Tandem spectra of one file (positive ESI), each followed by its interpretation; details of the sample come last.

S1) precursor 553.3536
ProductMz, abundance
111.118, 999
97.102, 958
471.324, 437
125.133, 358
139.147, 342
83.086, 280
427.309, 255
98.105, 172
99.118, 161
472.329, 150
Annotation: Small ions: 125.133 C9H17+, 111.118 C8H15+, 97.102 C7H13+. No confident formula. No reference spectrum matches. Observed at 5.2 min.

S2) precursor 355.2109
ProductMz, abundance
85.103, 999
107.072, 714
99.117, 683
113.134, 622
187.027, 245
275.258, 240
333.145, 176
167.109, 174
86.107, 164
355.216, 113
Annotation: Small ions: 99.117 C7H15+, 85.103 C6H13+. No confident formula. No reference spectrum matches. Observed at 5.2 min.

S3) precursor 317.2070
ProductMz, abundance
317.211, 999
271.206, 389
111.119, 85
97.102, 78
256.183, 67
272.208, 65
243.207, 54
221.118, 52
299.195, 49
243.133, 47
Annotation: Precursor loses H2O to 299.195, C2H2O3 to 243.207. Tentative composition C20H29O3+. A better scan would help confirm this. Observed at 5.2 min.
Structure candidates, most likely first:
  Gibberellin A12 aldehyde, C=C1CC23CC1CCC2C1(C)CCCC(C)(C(=O)O)C1C3C=O as [M+H]+: 0.07
  C=CC1(C)CC(O)C2(CCC3C(C)(C(=O)O)CCCC3(C)C2=O)C1 as [M+H-H2O]+: 0.03
  not listed: 0.90

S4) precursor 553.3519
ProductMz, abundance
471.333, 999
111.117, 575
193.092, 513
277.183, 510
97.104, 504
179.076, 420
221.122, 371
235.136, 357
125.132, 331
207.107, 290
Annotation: Small ions: 125.132 C9H17+, 111.117 C8H15+. No confident formula. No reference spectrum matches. Observed at 5.2 min.

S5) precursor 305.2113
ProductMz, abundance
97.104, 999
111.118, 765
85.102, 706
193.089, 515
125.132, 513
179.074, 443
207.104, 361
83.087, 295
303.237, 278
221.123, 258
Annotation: Tentative composition C19H29O3+. A better scan would help confirm this. Some main peaks are unassigned, so the spectrum may be mixed. Observed at 5.3 min.

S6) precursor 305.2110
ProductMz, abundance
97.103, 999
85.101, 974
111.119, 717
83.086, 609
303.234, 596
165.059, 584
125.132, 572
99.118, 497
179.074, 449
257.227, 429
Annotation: Tentative composition C19H29O3+. Some main peaks are unassigned, so the spectrum may be mixed. Observed at 5.3 min.

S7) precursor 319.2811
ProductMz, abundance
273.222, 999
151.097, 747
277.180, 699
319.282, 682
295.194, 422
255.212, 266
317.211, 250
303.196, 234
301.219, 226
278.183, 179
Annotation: No confident formula. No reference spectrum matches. Observed at 5.4 min.

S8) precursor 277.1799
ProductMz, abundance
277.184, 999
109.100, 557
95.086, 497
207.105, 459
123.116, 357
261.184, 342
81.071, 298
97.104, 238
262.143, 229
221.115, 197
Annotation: Precursor loses C4H8 to 221.115. Small ions: 95.086 C7H11+, 81.071 C6H9+. No confident formula. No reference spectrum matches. Observed at 5.4 min.

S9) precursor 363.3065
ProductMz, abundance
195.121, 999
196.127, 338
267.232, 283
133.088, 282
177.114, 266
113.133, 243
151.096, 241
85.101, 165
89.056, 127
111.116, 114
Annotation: Small ions: 113.133 C8H17+, 111.116 C8H15+, 85.101 C6H13+. Ranked ion formulas (unconfirmed): C20H43O5+, score 0.13. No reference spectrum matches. Observed at 5.4 min.

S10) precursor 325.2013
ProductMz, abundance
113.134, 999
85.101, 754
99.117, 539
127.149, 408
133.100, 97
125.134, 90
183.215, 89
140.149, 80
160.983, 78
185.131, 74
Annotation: Ranked ion formulas (unconfirmed): C18H29O5+, score 0.58; C19H25N4O+, score 0.12. If right, neutral C18H28O5, [M+H]+. If C18H29O5+: main product ions: 113.134 C8H17+, 99.117 C7H15+, 85.101 C6H13+. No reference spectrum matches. Observed at 5.4 min.

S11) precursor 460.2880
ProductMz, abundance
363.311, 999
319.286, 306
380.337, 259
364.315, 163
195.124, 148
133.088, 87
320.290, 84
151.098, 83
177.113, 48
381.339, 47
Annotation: [M+NH4]+ of C20H42O8S; a weak lead is CCCCCCCCCCCCOCCOCCOCCOCCOS(=O)(=O)O or something close to it. Class: Organic sulfuric acids and derivatives. A better scan would help confirm this. Observed at 5.4 min.
Structure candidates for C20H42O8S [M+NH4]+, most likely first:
  CCCCCCCCCCCCOCCOCCOCCOCCOS(=O)(=O)O: 0.58
  not listed: 0.42

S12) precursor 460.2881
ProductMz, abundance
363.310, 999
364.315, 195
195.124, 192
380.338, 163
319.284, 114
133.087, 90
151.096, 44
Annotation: [M+NH4]+ of C20H42O8S; a weak lead is CCCCCCCCCCCCOCCOCCOCCOCCOS(=O)(=O)O or something close to it. Class: Organic sulfuric acids and derivatives. Observed at 5.4 min.
Structure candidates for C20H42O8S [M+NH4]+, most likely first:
  CCCCCCCCCCCCOCCOCCOCCOCCOS(=O)(=O)O: 0.64
  not listed: 0.36

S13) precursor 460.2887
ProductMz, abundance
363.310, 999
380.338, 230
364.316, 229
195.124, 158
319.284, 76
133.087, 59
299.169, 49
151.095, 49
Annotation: [M+NH4]+ of C20H42O8S; a weak lead is CCCCCCCCCCCCOCCOCCOCCOCCOS(=O)(=O)O or something close to it. Class: Organic sulfuric acids and derivatives. Observed at 5.5 min.
Structure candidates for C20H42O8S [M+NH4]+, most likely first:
  CCCCCCCCCCCCOCCOCCOCCOCCOS(=O)(=O)O: 0.64
  not listed: 0.36

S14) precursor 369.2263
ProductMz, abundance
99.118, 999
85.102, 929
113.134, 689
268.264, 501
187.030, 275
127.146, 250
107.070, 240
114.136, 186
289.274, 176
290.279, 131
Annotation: Ion C17H37O6S+, likely [M+H]+ of C17H36O6S; structure open. Class: Organic sulfuric acids and derivatives. A better scan would help confirm this. Observed at 5.5 min.
Structure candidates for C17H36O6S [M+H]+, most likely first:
  2-(2-tridecoxyethoxy)ethyl hydrogen sulfate, CCCCCCCCCCCCCOCCOCCOS(=O)(=O)O: 0.22
  2-(2-tridecan-2-yloxyethoxy)ethyl hydrogen sulfate, CCCCCCCCCCCC(C)OCCOCCOS(=O)(=O)O: 0.05
  not listed: 0.73

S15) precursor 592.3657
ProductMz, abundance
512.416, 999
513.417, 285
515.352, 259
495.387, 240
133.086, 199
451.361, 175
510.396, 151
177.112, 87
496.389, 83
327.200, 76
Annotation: Tentative composition C26H58NO11S+. A better scan would help confirm this. Observed at 5.5 min.

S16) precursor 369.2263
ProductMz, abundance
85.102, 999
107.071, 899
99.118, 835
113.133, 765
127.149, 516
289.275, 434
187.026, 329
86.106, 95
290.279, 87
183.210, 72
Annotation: Ion C17H37O6S+, likely [M+H]+ of C17H36O6S; structure open. Class: Organic sulfuric acids and derivatives. A better scan would help confirm this. Observed at 5.6 min.
Structure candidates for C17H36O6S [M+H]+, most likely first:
  2-(2-tridecoxyethoxy)ethyl hydrogen sulfate, CCCCCCCCCCCCCOCCOCCOS(=O)(=O)O: 0.22
  2-(2-tridecan-2-yloxyethoxy)ethyl hydrogen sulfate, CCCCCCCCCCCC(C)OCCOCCOS(=O)(=O)O: 0.05
  not listed: 0.73

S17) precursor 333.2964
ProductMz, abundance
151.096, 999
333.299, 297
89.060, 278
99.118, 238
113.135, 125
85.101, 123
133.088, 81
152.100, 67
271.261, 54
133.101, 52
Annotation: [M+H]+ of C19H40O4; a weak lead is 2-[2-(2-tridecoxyethoxy)ethoxy]ethanol, CCCCCCCCCCCCCOCCOCCOCCO or something close to it. Class: Organooxygen compounds. Observed at 5.6 min.
Structure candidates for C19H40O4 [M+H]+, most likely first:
  2-[2-(2-tridecoxyethoxy)ethoxy]ethanol, CCCCCCCCCCCCCOCCOCCOCCO: 0.31
  not listed: 0.69

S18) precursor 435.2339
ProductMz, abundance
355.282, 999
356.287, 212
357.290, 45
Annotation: Ion C19H40NaO7S+, likely [M+Na]+ of C19H40O7S; structure open. Class: Organic sulfuric acids and derivatives. Observed at 5.6 min.
Structure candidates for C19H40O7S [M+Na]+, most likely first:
  2-[2-(2-tridecoxyethoxy)ethoxy]ethyl hydrogen sulfate, CCCCCCCCCCCCCOCCOCCOCCOS(=O)(=O)O: 0.40
  not listed: 0.60

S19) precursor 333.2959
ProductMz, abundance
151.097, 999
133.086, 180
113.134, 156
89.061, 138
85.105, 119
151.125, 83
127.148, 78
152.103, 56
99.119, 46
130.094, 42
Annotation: [M+H]+ of C19H40O4; a weak lead is 2-[2-(2-tridecoxyethoxy)ethoxy]ethanol, CCCCCCCCCCCCCOCCOCCOCCO or something close to it. Class: Organooxygen compounds. Observed at 5.7 min.
Structure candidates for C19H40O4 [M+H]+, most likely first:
  2-[2-(2-tridecoxyethoxy)ethoxy]ethanol, CCCCCCCCCCCCCOCCOCCOCCO: 0.32
  not listed: 0.68

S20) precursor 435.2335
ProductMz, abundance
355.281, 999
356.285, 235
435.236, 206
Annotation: Ion C19H40NaO7S+, likely [M+Na]+ of C19H40O7S; structure open. Class: Organic sulfuric acids and derivatives. Observed at 5.7 min.
Structure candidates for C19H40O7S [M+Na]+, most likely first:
  2-[2-(2-tridecoxyethoxy)ethoxy]ethyl hydrogen sulfate, CCCCCCCCCCCCCOCCOCCOCCOS(=O)(=O)O: 0.40
  not listed: 0.60

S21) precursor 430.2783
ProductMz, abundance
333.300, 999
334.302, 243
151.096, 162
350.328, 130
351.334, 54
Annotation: [M+NH4]+ of C19H40O7S; a weak lead is 2-[2-(2-tridecoxyethoxy)ethoxy]ethyl hydrogen sulfate, CCCCCCCCCCCCCOCCOCCOCCOS(=O)(=O)O or something close to it. Class: Organic sulfuric acids and derivatives. Observed at 5.7 min.
Structure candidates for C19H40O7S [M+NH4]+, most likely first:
  2-[2-(2-tridecoxyethoxy)ethoxy]ethyl hydrogen sulfate, CCCCCCCCCCCCCOCCOCCOCCOS(=O)(=O)O: 0.65
  not listed: 0.35

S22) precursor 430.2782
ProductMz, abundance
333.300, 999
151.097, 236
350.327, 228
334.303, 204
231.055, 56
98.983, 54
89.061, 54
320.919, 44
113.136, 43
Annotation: [M+NH4]+ of C19H40O7S; a weak lead is 2-[2-(2-tridecoxyethoxy)ethoxy]ethyl hydrogen sulfate, CCCCCCCCCCCCCOCCOCCOCCOS(=O)(=O)O or something close to it. Class: Organic sulfuric acids and derivatives. Observed at 5.7 min.
Structure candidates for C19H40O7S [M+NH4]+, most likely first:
  2-[2-(2-tridecoxyethoxy)ethoxy]ethyl hydrogen sulfate, CCCCCCCCCCCCCOCCOCCOCCOS(=O)(=O)O: 0.65
  not listed: 0.35

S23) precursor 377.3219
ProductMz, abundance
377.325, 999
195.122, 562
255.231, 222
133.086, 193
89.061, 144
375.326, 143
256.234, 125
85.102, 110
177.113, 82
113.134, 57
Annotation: Ion C21H45O5+, likely [M+H]+ of C21H44O5; structure open. Class: Organooxygen compounds. A better scan would help confirm this. Observed at 5.7 min.
Structure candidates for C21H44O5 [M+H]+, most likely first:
  2-[2-[2-(2-tridecoxyethoxy)ethoxy]ethoxy]ethanol, CCCCCCCCCCCCCOCCOCCOCCOCCO: 0.39
  2-[2-[2-[2-(11-methyldodecoxy)ethoxy]ethoxy]ethoxy]ethanol, CC(C)CCCCCCCCCCOCCOCCOCCOCCO: 0.04
  not listed: 0.57

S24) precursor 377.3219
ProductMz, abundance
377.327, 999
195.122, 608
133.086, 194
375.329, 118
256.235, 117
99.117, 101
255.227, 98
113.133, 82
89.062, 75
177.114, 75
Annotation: Ion C21H45O5+, likely [M+H]+ of C21H44O5; structure open. Class: Organooxygen compounds. A better scan would help confirm this. Observed at 5.7 min.
Structure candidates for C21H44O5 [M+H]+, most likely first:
  2-[2-[2-(2-tridecoxyethoxy)ethoxy]ethoxy]ethanol, CCCCCCCCCCCCCOCCOCCOCCOCCO: 0.39
  2-[2-[2-[2-(11-methyldodecoxy)ethoxy]ethoxy]ethoxy]ethanol, CC(C)CCCCCCCCCCOCCOCCOCCOCCO: 0.04
  not listed: 0.57

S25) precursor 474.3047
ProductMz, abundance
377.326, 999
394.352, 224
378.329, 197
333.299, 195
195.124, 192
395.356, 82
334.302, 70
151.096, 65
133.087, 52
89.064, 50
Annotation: Assigned ions: 377.326 C21H45O5+, 333.299 C19H41O4+. [M+NH4]+ of C21H44O8S; a weak lead is CCCCCCCCCCCCCOCCOCCOCCOCCOS(=O)(=O)O or something close to it. Class: Organic sulfuric acids and derivatives. Observed at 5.8 min.
Structure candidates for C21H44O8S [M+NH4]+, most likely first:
  CCCCCCCCCCCCCOCCOCCOCCOCCOS(=O)(=O)O: 0.52
  not listed: 0.48

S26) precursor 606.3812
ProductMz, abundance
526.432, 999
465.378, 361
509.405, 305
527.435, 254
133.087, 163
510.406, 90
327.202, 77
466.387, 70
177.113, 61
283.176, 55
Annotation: Tentative composition C27H60NO11S+. Observed at 5.9 min.

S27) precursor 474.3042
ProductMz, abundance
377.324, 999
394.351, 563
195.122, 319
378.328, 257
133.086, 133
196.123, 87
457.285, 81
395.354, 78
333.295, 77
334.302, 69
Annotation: Ion C21H48NO8S+, likely [M+NH4]+ of C21H44O8S; structure open. Class: Organic sulfuric acids and derivatives. Observed at 5.9 min.
Structure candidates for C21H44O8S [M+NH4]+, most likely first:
  CCCCCCCCCCCCCOCCOCCOCCOCCOS(=O)(=O)O: 0.52
  not listed: 0.48

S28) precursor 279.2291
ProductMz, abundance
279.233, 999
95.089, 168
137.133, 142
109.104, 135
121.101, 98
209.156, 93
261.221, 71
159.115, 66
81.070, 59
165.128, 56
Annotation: Tentative composition C18H31O2+. Observed at 5.9 min.

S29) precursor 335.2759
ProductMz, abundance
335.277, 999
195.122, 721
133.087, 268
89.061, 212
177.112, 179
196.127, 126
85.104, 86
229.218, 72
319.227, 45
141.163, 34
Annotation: [M+H]+ of C18H38O5; a weak lead is 2-[2-[2-(2-decoxyethoxy)ethoxy]ethoxy]ethanol, CCCCCCCCCCOCCOCCOCCOCCO or something close to it. Class: Organooxygen compounds. Observed at 6.0 min.
Structure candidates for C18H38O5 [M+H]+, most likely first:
  2-[2-[2-(2-decoxyethoxy)ethoxy]ethoxy]ethanol, CCCCCCCCCCOCCOCCOCCOCCO: 0.53
  2-[2-[2-[2-(3-methylnonoxy)ethoxy]ethoxy]ethoxy]ethanol, CCCCCCC(C)CCOCCOCCOCCOCCO: 0.06
  2-[2-[2-[2-(2-methylnonoxy)ethoxy]ethoxy]ethoxy]ethanol, CCCCCCCC(C)COCCOCCOCCOCCO: 0.03
  not listed: 0.38

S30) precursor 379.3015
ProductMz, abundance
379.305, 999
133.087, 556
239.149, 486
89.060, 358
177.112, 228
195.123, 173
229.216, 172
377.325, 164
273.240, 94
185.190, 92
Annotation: Ion C20H43O6+, likely [M+H]+ of C20H42O6; structure open. Class: Organooxygen compounds. Observed at 6.0 min.
Structure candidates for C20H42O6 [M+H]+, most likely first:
  2-[2-[2-[2-(2-decoxyethoxy)ethoxy]ethoxy]ethoxy]ethanol, CCCCCCCCCCOCCOCCOCCOCCOCCO: 0.30
  CCCCCCCCC(C)OCCOCCOCCOCCOCCO: 0.17
  CCCCCCC(C)CCOCCOCCOCCOCCOCCO: 0.04
  not listed: 0.49

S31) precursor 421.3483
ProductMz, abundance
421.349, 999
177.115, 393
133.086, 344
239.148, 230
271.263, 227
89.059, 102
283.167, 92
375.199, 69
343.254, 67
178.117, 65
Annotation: Tentative composition C23H49O6+. This spectrum alone may not be enough to confirm it. Observed at 6.0 min.

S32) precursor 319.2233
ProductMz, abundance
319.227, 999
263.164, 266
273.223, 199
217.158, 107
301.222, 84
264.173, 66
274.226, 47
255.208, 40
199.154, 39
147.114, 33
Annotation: Precursor loses CH2O2 + H2O to 255.208. Tentative composition C20H31O3+. Observed at 6.0 min.

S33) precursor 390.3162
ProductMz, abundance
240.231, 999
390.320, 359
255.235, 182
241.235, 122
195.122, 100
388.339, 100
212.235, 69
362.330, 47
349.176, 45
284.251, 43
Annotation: Ion C21H44NO5+, likely [M+H]+ of C21H43NO5; structure open. A better scan would help confirm this. Observed at 6.1 min.
Structure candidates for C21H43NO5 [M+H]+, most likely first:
  CCCCCCCCCCCCN(C=O)CCOCCOCCOCCO (in silico): 0.16
  not listed: 0.84

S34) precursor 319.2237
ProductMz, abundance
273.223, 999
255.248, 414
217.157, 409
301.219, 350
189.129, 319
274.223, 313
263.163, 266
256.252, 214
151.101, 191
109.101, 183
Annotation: Precursor loses C4H8 to 263.163. Tentative composition C20H31O3+. Observed at 6.1 min.
Structure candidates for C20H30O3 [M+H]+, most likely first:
  Isosteviol, CC12CCC3C(CCC4C(C)(C(=O)O)CCCC34C)(CC1=O)C2: 0.10
  not listed: 0.90

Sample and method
Species: Homo sapiens
Instrument: maXis
Preparation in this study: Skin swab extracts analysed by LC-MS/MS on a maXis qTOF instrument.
Sample metadata: material: skin swab extract
Data set: skin swabs
